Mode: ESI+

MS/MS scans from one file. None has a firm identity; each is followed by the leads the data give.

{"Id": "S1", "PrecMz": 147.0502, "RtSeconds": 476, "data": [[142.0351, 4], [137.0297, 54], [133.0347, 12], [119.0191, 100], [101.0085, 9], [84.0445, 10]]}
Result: Neutral losses: C2H4 to 119.0191.

{"Id": "S2", "PrecMz": 295.1905, "RtSeconds": 478, "data": [[295.1903, 19, "C17H27O4+ precursor"], [277.1800, 4, "C17H25O3+"], [252.9324, 6], [239.1281, 26, "C13H19O4+"], [234.9221, 17], [221.1174, 100, "C13H17O3+"], [203.1067, 11], [195.1748, 7, "C13H23O+"], [193.1227, 22, "C12H17O2+"], [179.1067, 6, "C11H15O2+"], [175.1119, 14, "C12H15O+"], [161.0963, 5, "C11H13O+"], [139.1118, 19, "C9H15O+"], [133.1012, 5, "C10H13+"], [101.0234, 20, "C4H5O3+"], [85.0285, 51, "C4H5O2+"], [83.0856, 7, "C6H11+"]]}
Result: Ion C17H27O4+, likely [M+H]+ of C17H26O4; structure open. Confidence 0.86.

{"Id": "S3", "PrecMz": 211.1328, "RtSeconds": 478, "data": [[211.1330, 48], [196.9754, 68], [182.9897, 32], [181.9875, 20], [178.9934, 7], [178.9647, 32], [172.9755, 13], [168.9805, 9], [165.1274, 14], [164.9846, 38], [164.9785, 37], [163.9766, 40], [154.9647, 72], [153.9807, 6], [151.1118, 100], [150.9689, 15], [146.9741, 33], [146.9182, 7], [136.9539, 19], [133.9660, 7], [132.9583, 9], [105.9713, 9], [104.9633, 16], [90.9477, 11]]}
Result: Composition C12H19O3+; not identified further. Some main peaks are unassigned, so the spectrum may be mixed.

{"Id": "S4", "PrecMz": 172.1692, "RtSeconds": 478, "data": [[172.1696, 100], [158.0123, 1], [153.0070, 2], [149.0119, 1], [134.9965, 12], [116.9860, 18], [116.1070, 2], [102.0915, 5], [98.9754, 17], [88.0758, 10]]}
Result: Neutral losses: C4H8 to 116.1070. Fragments with one fitting formula: 116.1070 C6H14NO+, 102.0915 C5H12NO+, 88.0758 C4H10NO+.

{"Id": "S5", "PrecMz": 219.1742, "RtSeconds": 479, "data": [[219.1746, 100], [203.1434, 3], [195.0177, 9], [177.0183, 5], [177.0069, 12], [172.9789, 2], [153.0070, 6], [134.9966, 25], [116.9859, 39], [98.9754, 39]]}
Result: Tentative composition C15H23O+. This spectrum alone may not be enough to confirm it. Some main peaks are unassigned, so the spectrum may be mixed.

{"Id": "S6", "PrecMz": 595.2635, "RtSeconds": 479, "data": [[595.2640, 100, "C32H39N2O9+ precursor"], [577.2540, 34, "C32H37N2O8+"], [563.2366, 5, "C31H35N2O8+"], [383.1957, 64, "C22H27N2O4+"], [365.1851, 11, "C22H25N2O3+"], [351.1696, 15, "C21H23N2O3+"], [333.1601, 3, "C21H21N2O2+"], [195.0650, 36, "C10H11O4+"]]}
Result: Ion C32H39N2O9+, likely [M+H]+ of C32H38N2O9; structure open. Confidence 0.76.
Structure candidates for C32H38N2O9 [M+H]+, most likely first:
- COC(=O)C1C(O)C(OC(=O)c2cc(OC)c(OC)c(OC)c2)CC2CN3CCc4c([nH]c5cc(OC)ccc45)C3CC21: 0.08
- COC(=O)C1C2CC3c4[nH]c5cc(OC)ccc5c4CCN3CC2CC(O)C1OC(=O)c1cc(OC)c(OC)c(OC)c1: 0.07
- COc1cc(C(=O)OC2CC3CN4CCc5c(n(OC)c6ccccc56)C4CC3C(C(=O)O)C2OC)cc(OC)c1OC: 0.04
- not listed: 0.81

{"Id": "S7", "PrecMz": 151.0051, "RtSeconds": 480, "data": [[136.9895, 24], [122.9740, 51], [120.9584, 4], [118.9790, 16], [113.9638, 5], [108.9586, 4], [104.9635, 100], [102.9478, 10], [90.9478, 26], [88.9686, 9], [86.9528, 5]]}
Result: Likely inorganic or metal-containing ion. Confidence 0.80.

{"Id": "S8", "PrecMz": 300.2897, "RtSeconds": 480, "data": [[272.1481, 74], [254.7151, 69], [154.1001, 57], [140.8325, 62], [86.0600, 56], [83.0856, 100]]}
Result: Composition C18H38NO2+; not identified further.
